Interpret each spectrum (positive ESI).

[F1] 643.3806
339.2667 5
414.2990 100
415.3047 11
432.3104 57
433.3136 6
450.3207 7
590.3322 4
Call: Tentatively Glycochenodeoxycholic acid 3-glucuronide, CC(CCC(=O)NCC(=O)O)C1CCC2C3C(O)CC4CC(OC5OC(C(=O)O)C(O)C(O)C5O)CCC4(C)C3CCC12C or a related isomer (C32H51NO11, [M+NH4]+).
Peak assignments: 339.2667: C24H35O+; 414.2990: C26H40NO3+; 432.3104: C26H42NO4+; 450.3207: C26H44NO5+ (loss of C6H11NO6); 590.3322: C32H48NO9+ (loss of 2 H2O + NH3)
Ranked candidates for C32H51NO11 [M+NH4]+: 0.50 Glycochenodeoxycholic acid 3-glucuronide, CC(CCC(=O)NCC(=O)O)C1CCC2C3C(O)CC4CC(OC5OC(C(=O)O)C(O)C(O)C5O)CCC4(C)C3CCC12C; 0.03 CC(CCC(=O)NCC(=O)O)C1CCC2C3CCC4CC(OC5OC(C(=O)O)C(O)C(O)C5O)CCC4(C)C3CC(O)C12C (in silico); 0.47 other

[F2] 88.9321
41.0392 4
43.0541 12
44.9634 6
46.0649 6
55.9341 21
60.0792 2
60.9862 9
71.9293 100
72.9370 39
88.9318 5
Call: Reads as inorganic or metal-containing ion.

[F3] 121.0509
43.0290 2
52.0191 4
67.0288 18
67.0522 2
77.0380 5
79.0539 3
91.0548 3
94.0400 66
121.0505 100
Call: Likely Purine, c1ncc2nc[nH]c2n1 (C5H4N4, [M+H]+).
Peak assignments: 52.0191: C3H2N+ (loss of C2H3N3); 67.0288: C3H3N2+ (loss of C2H2N2); 94.0400: C4H4N3+ (loss of HCN); 121.0505: C5H5N4+ (precursor)
Ranked candidates for C5H4N4 [M+H]+: 0.85 Purine, c1ncc2nc[nH]c2n1; 0.15 other

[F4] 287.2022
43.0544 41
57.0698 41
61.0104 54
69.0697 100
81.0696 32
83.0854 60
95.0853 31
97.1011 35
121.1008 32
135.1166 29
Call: Low-mass fragments fit 135.1166 C10H15+, 121.1008 C9H13+, 97.1011 C7H13+, 95.0853 C7H11+, 83.0854 C6H11+, 81.0696 C6H9+, 69.0697 C5H9+, 57.0698 C4H9+, 43.0544 C3H7+.

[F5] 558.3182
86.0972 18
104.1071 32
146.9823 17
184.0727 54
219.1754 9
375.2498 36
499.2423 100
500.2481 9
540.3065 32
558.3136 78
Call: Precursor loses H2O to 540.3065, C3H9N to 499.2423. Low-mass fragments fit 104.1071 C5H14NO+.

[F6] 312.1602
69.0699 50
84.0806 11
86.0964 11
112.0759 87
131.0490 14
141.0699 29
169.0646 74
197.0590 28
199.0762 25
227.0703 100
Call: Likely Piperettine, O=C(C=CC=CC=Cc1ccc2c(c1)OCO2)N1CCCCC1 (C19H21NO3, [M+H]+). Likely class: Benzodioxoles.
Peak assignments: 69.0699: C5H9+; 84.0806: C5H10N+ tetrahydropyridinium (piperidine type); 86.0964: C5H12N+; 112.0759: C6H10NO+; 131.0490: C9H7O+ (loss of C10H15NO2); 141.0699: C11H9+ (loss of C8H13NO3); 169.0646: C12H9O+ (loss of C7H13NO2); 197.0590: C13H9O2+ (loss of C6H13NO); 227.0703: C14H11O3+ (loss of C5H11N)
Ranked candidates for C19H21NO3 [M+H]+: 0.72 Piperettine, O=C(C=CC=CC=Cc1ccc2c(c1)OCO2)N1CCCCC1; 0.28 other

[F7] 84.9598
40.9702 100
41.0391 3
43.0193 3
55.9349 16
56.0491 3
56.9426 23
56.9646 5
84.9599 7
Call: Reads as inorganic or metal-containing ion.

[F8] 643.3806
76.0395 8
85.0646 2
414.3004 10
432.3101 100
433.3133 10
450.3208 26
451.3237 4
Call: Likely formula C32H51NO11 ([M+NH4]+, ion C32H55N2O11+). Likely class: Steroids and steroid derivatives.
Peak assignments: 76.0395: C2H6NO2+; 414.3004: C26H40NO3+; 432.3101: C26H42NO4+; 450.3208: C26H44NO5+ (loss of C6H11NO6)
Ranked candidates for C32H51NO11 [M+NH4]+: 0.18 Glycochenodeoxycholic acid 3-glucuronide, CC(CCC(=O)NCC(=O)O)C1CCC2C3C(O)CC4CC(OC5OC(C(=O)O)C(O)C(O)C5O)CCC4(C)C3CCC12C; 0.07 CC(CCC(=O)NCC(=O)O)C1CCC2C3CCC4CC(OC5OC(C(=O)O)C(O)C(O)C5O)CCC4(C)C3CC(O)C12C (in silico); 0.75 other

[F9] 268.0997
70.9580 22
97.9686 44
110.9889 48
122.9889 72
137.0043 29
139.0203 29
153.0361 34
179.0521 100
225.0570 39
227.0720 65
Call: Likely iron adduct ion: FeC12H22NO2+.

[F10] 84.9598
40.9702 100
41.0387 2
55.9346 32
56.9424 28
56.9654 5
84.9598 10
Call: Reads as inorganic or metal-containing ion.

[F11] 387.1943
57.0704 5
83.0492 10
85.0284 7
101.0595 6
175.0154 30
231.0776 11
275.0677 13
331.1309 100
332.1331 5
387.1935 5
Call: Precursor loses C4H8 to 331.1309. Low-mass fragments fit 101.0595 C5H9O2+, 85.0284 C4H5O2+, 83.0492 C5H7O+, 57.0704 C4H9+. Ranked ion formulas (unconfirmed): C19H32O6P+ (score 0.26, explains 89%).

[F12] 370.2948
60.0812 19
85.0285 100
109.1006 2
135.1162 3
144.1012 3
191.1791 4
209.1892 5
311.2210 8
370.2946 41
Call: Likely formula C21H40NO4 ([M]+, ion C21H40NO4+). Likely class: Fatty Acyls.
Peak assignments: 60.0812: C3H10N+; 85.0285: C4H5O2+; 191.1791: C14H23+ (loss of C7H17NO4); 209.1892: C14H25O+ (loss of C7H15NO3); 311.2210: C18H31O4+ (loss of C3H9N); 370.2946: C21H40NO4+ (precursor)

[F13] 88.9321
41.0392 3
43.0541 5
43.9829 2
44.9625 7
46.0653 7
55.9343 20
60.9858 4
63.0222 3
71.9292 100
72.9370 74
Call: Reads as inorganic or metal-containing ion.

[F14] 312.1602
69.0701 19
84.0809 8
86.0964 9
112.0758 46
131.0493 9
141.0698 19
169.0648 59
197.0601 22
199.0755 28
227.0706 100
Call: Likely Piperettine, O=C(C=CC=CC=Cc1ccc2c(c1)OCO2)N1CCCCC1 (C19H21NO3, [M+H]+).
Peak assignments: 69.0701: C5H9+; 84.0809: C5H10N+ tetrahydropyridinium (piperidine type); 86.0964: C5H12N+; 112.0758: C6H10NO+; 131.0493: C9H7O+ (loss of C10H15NO2); 141.0698: C11H9+ (loss of C8H13NO3); 169.0648: C12H9O+ (loss of C7H13NO2); 197.0601: C13H9O2+ (loss of C6H13NO); 199.0755: C13H11O2+ (loss of C6H11NO); 227.0706: C14H11O3+ (loss of C5H11N)
Ranked candidates for C19H21NO3 [M+H]+: 0.72 Piperettine, O=C(C=CC=CC=Cc1ccc2c(c1)OCO2)N1CCCCC1; 0.28 other

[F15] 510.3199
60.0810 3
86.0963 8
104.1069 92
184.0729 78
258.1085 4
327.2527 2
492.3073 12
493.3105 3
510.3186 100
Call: A weak lead: LPC 16:1;O, C24H48NO8P, [M+H]+.
Peak assignments: 86.0963: C5H12N+; 104.1069: C5H14NO+; 184.0729: C5H15NO4P+; 492.3073: C24H47NO7P+ (loss of H2O); 510.3186: C24H49NO8P+ (precursor)

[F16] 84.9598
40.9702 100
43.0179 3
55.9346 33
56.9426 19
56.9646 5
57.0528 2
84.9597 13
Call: Reads as inorganic or metal-containing ion.

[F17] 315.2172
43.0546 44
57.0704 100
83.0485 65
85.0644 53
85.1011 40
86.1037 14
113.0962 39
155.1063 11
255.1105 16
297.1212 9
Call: Tentative composition C17H31O5+. This spectrum alone may not be enough to confirm it.
Peak assignments: 43.0546: C3H7+; 57.0704: C4H9+; 83.0485: C5H7O+; 85.0644: C5H9O+; 85.1011: C6H13+; 113.0962: C7H13O+; 155.1063: C9H15O2+ (loss of C8H16O3)

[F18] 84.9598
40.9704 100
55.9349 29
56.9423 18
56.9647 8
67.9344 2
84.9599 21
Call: Reads as inorganic or metal-containing ion.

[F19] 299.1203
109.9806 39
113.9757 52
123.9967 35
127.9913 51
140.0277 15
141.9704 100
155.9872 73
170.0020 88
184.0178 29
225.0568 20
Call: Likely iron adduct ion: FeC13H25NO3+.

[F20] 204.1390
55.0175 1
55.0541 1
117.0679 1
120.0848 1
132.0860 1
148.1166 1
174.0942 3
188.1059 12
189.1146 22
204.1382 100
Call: Tentative composition C13H18NO+. This spectrum alone may not be enough to confirm it.
Peak assignments: 55.0175: C3H3O+ (loss of C10H15N); 55.0541: C4H7+ (loss of C9H11NO); 188.1059: C12H14NO+ (loss of CH4); 189.1146: C12H15NO+•; 204.1382: C13H18NO+ (precursor)

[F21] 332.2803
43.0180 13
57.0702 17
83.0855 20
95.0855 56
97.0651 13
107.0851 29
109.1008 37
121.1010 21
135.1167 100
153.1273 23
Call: Likely formula C18H34O4 ([M+NH4]+, ion C18H38NO4+).
Peak assignments: 43.0180: C2H3O+; 57.0702: C4H9+; 83.0855: C6H11+; 95.0855: C7H11+; 97.0651: C6H9O+; 107.0851: C8H11+; 109.1008: C8H13+; 121.1010: C9H13+; 135.1167: C10H15+ (loss of C8H23NO4); 153.1273: C10H17O+ (loss of C8H21NO3)
Ranked candidates for C18H34O4 [M+NH4]+: 0.29 CC(C)CC(C)(C#CC(C)(CC(C)C)OCCO)OCCO; 0.71 other

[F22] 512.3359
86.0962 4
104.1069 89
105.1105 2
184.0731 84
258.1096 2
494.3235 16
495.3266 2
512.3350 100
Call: A weak lead: LPC 16:0;O, C24H50NO8P, [M+H]+.
Peak assignments: 86.0962: C5H12N+; 104.1069: C5H14NO+; 184.0731: C5H15NO4P+; 494.3235: C24H49NO7P+ (loss of H2O); 512.3350: C24H51NO8P+ (precursor)

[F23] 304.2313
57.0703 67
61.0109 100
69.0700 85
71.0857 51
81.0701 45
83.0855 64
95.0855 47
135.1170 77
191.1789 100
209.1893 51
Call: Ranked ion formulas (unconfirmed): C16H34NO2S+ (score 0.59, explains 100%). If right, neutral C16H33NO2S, [M+H]+. If C16H34NO2S+: fragments: 209.1893 C14H25O+, 191.1789 C14H23+, 135.1170 C10H15+, 95.0855 C7H11+, 83.0855 C6H11+, 81.0701 C6H9+, 71.0857 C5H11+, 69.0700 C5H9+, 61.0109 C2H5S+, 57.0703 C4H9+.

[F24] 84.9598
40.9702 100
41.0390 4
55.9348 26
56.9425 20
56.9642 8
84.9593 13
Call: Reads as inorganic or metal-containing ion.

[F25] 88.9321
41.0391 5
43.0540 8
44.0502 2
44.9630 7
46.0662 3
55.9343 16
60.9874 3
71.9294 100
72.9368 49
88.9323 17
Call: Reads as inorganic or metal-containing ion.

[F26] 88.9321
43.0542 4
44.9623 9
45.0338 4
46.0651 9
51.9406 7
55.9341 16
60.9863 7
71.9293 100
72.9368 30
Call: Reads as inorganic or metal-containing ion.

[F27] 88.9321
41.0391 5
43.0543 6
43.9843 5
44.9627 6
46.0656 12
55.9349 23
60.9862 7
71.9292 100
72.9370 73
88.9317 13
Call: Reads as inorganic or metal-containing ion.

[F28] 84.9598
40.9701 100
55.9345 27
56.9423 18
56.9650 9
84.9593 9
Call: Reads as inorganic or metal-containing ion.

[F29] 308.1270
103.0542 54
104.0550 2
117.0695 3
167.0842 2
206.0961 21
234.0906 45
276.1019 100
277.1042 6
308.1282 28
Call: Likely formula C19H17NO3 ([M+H]+, ion C19H18NO3+).
Peak assignments: 103.0542: C8H7+; 206.0961: C15H12N+ (loss of C4H6O3); 234.0906: C16H12NO+ (loss of C3H6O2); 276.1019: C18H14NO2+ (loss of CH4O); 308.1282: C19H18NO3+ (precursor)

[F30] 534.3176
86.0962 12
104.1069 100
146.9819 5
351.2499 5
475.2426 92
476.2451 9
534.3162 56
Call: A weak lead: LPC 16:0;O, C24H50NO8P, [M+Na]+.
Peak assignments: 86.0962: C5H12N+; 104.1069: C5H14NO+; 146.9819: C2H5NaO4P+; 351.2499: C19H36NaO4+ (loss of C5H14NO4P); 475.2426: C21H41NaO8P+ (loss of C3H9N); 534.3162: C24H50NNaO8P+ (precursor)

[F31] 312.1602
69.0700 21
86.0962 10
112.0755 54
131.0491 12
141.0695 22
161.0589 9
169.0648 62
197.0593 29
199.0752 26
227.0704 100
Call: Likely Piperettine, O=C(C=CC=CC=Cc1ccc2c(c1)OCO2)N1CCCCC1 (C19H21NO3, [M+H]+).
Peak assignments: 69.0700: C5H9+; 86.0962: C5H12N+; 112.0755: C6H10NO+; 131.0491: C9H7O+ (loss of C10H15NO2); 141.0695: C11H9+ (loss of C8H13NO3); 161.0589: C10H9O2+ (loss of C9H13NO); 169.0648: C12H9O+ (loss of C7H13NO2); 197.0593: C13H9O2+ (loss of C6H13NO); 199.0752: C13H11O2+ (loss of C6H11NO); 227.0704: C14H11O3+ (loss of C5H11N)
Ranked candidates for C19H21NO3 [M+H]+: 0.72 Piperettine, O=C(C=CC=CC=Cc1ccc2c(c1)OCO2)N1CCCCC1; 0.28 other

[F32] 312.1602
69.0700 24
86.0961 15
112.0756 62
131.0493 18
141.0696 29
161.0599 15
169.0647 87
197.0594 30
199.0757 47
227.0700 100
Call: Likely Piperettine, O=C(C=CC=CC=Cc1ccc2c(c1)OCO2)N1CCCCC1 (C19H21NO3, [M+H]+).
Peak assignments: 69.0700: C5H9+; 86.0961: C5H12N+; 112.0756: C6H10NO+; 131.0493: C9H7O+ (loss of C10H15NO2); 141.0696: C11H9+ (loss of C8H13NO3); 161.0599: C10H9O2+ (loss of C9H13NO); 169.0647: C12H9O+ (loss of C7H13NO2); 197.0594: C13H9O2+ (loss of C6H13NO); 199.0757: C13H11O2+ (loss of C6H11NO); 227.0700: C14H11O3+ (loss of C5H11N)
Ranked candidates for C19H21NO3 [M+H]+: 0.71 Piperettine, O=C(C=CC=CC=Cc1ccc2c(c1)OCO2)N1CCCCC1; 0.29 other

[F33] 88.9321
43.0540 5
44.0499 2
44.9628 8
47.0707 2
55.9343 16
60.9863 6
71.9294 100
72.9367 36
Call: Reads as inorganic or metal-containing ion.

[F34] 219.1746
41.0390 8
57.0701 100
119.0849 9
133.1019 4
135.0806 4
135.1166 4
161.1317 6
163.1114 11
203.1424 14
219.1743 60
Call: Tentatively 3,5-Di-tert-butyl-4-hydroxybenzyl alcohol, CC(C)(C)c1cc(CO)cc(C(C)(C)C)c1O (C15H24O2, [M+H-H2O]+). Likely class: Benzene and substituted derivatives.
Peak assignments: 41.0390: C3H5+ (loss of C12H18O); 57.0701: C4H9+ (loss of C11H14O); 119.0849: C9H11+ (loss of C6H12O); 135.1166: C10H15+ (loss of C5H8O); 161.1317: C12H17+ (loss of C3H6O); 163.1114: C11H15O+ (loss of C4H8); 203.1424: C14H19O+ (loss of CH4); 219.1743: C15H23O+ (precursor)
Ranked candidates: 0.52 3,5-Di-tert-butyl-4-hydroxybenzyl alcohol, CC(C)(C)c1cc(CO)cc(C(C)(C)C)c1O as [M+H-H2O]+; 0.05 C=C1C=C(C(C)(C)C)C(=O)C(C(C)(C)C)=C1 as [M+H]+; 0.43 other

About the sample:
Organism: Homo sapiens
Mass spectrometer: 6545 Q-TOF LC/MS
Dose: 10 uL injection
Dataset: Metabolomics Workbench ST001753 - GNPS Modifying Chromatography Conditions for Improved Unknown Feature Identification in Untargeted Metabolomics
